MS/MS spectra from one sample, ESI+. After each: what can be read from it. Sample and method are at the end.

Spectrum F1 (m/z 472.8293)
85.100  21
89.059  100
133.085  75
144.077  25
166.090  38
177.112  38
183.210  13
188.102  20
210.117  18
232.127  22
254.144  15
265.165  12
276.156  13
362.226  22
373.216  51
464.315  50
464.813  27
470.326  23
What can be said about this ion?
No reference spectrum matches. Formula: undetermined. By mass alone: 89.059 C4H9O2+, 85.100 C6H13+. Retention 6.8 min.

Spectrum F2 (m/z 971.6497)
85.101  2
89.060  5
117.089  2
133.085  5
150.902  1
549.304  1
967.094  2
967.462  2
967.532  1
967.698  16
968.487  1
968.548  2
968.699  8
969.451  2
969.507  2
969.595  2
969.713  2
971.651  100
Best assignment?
Best ion formula, uncertain: C47H96NaO18+. Another ion of the same compound would help confirm this. Retention 6.9 min.

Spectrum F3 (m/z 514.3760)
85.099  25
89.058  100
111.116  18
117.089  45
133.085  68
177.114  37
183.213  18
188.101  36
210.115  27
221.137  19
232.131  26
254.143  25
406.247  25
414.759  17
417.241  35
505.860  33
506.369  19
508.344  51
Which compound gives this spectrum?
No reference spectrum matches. Formula: undetermined. By mass alone: 111.116 C8H15+. Retention 6.8 min.

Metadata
Species: Homo sapiens
Mass spectrometer: maXis
Study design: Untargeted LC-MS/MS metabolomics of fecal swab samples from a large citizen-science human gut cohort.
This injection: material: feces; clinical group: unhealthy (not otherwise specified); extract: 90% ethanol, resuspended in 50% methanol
Dataset: AmericanGut3K dataset
